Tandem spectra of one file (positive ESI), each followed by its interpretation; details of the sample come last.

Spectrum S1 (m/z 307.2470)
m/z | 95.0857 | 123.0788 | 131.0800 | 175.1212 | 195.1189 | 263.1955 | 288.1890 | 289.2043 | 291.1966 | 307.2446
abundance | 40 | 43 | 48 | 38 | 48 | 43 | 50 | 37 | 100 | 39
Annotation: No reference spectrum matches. Formula: undetermined. Fragments with one fitting formula: 95.0857 C7H11+. It comes off at 5.4 min.

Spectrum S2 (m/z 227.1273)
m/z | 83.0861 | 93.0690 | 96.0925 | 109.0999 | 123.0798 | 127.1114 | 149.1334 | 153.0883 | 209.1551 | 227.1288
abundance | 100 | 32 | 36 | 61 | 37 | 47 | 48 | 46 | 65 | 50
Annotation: Tentative composition C12H19O4+. It comes off at 5.4 min.

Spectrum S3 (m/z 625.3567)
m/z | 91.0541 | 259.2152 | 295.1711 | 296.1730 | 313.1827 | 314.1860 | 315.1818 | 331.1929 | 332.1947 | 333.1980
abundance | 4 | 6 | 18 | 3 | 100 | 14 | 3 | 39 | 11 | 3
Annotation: Tentative composition C34H57O6S2+. Class: Benzene and substituted derivatives. (p = 0.89). It comes off at 5.4 min.
Peaks: 331.1929: C17H31O4S+; 313.1827: C17H29O3S+; 91.0541: C7H7+

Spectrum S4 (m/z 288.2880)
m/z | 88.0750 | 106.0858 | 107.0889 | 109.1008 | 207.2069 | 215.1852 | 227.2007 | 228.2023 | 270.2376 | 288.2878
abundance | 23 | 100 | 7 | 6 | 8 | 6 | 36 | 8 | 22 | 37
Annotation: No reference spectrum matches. Ranked ion formulas (unconfirmed): C17H38NO2+ 0.40. Fragments with one fitting formula: 106.0858 C4H12NO2+, 88.0750 C4H10NO+. It comes off at 5.4 min.

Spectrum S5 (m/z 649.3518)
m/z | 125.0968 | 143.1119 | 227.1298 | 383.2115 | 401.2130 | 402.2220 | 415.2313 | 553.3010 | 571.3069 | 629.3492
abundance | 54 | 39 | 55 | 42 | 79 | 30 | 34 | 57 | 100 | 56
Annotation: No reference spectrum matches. Formula: undetermined. Mass differences fit C6H6 to 571.3069. Fragments with one fitting formula: 125.0968 C8H13O+. It comes off at 5.3 min.

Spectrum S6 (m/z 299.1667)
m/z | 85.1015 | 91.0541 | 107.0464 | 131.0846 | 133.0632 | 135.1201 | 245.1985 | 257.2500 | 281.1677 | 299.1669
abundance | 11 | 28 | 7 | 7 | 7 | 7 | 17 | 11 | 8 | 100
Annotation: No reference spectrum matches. Formula: undetermined. Fragments with one fitting formula: 91.0541 C7H7+, 85.1015 C6H13+. It comes off at 5.2 min.

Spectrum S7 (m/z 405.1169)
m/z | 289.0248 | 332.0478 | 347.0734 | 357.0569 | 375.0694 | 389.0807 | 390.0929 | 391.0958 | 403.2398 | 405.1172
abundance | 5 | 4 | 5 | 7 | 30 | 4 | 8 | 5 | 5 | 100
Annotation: Likely formula C20H20O9 ([M+H]+, ion C20H21O9+). It comes off at 5.1 min.

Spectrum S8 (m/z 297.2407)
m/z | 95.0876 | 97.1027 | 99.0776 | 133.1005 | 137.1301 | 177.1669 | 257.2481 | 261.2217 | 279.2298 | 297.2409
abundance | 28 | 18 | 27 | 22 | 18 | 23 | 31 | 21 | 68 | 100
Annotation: Tentative composition C18H33O3+. A better scan would help confirm this. Some main peaks are unassigned, so the spectrum may be mixed. It comes off at 5.4 min.

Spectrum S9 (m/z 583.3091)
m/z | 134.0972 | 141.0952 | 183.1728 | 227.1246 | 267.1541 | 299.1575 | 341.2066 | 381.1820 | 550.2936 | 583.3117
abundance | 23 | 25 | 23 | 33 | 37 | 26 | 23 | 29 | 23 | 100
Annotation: Tentative composition C28H48NaO11+. This ion alone may not settle the call. It comes off at 5.2 min.

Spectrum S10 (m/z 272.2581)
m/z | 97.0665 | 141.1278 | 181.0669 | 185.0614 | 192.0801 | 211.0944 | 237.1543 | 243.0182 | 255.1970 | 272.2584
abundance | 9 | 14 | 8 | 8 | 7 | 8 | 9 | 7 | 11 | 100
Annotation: Tentative composition C16H34NO2+. It comes off at 5.2 min.

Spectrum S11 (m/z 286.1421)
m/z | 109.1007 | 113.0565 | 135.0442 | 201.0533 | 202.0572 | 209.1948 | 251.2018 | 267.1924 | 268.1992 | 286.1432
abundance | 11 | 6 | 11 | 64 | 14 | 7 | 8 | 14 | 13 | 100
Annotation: Tentative composition C17H20NO3+. A better scan would help confirm this. (p = 0.83). It comes off at 5.3 min.
Peaks: 286.1432: C17H20NO3+ precursor; 201.0533: C12H9O3+; 135.0442: C8H7O2+; 109.1007: C8H13+

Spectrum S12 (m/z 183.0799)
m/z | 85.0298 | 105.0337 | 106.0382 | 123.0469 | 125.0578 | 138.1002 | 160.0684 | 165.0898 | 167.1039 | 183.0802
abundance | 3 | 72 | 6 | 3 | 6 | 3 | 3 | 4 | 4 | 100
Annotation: Tentatively Benzophenone, O=C(c1ccccc1)c1ccccc1 (C13H10O, [M+H]+). This spectrum alone may not be enough to confirm it. (p = 0.58). It comes off at 5.3 min.
Structure candidates for C13H10O [M+H]+, most likely first: Benzophenone, O=C(c1ccccc1)c1ccccc1 (58%); other (42%)
Peaks: 183.0802: C13H11O+ precursor; 105.0337: C7H5O+

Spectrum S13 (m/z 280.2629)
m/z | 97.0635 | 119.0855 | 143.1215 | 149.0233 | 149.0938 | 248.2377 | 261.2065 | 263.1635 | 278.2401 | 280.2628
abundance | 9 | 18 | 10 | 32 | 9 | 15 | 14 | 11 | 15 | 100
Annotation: Tentative composition C18H34NO+. It comes off at 5.3 min.

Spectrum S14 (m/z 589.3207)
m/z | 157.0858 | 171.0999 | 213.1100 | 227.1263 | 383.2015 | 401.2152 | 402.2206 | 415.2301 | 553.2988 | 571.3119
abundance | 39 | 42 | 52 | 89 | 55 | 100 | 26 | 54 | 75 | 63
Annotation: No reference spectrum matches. Formula: undetermined. Mass differences fit H2O to 571.3119, 2 H2O to 553.2988. It comes off at 5.3 min.

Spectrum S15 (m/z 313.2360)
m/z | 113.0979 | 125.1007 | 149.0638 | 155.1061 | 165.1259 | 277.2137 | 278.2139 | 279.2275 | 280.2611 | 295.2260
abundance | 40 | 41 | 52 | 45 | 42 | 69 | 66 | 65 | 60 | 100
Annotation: Tentative composition C18H33O4+. This ion alone may not settle the call. Some main peaks are unassigned, so the spectrum may be mixed. It comes off at 5.4 min.

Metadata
Species: Homo sapiens
Acquired on: maXis
Material: skin of right hand
Dataset: Amazon urbanization skin and environmental samples
Tags: Amazon, skin, environment, urbanization
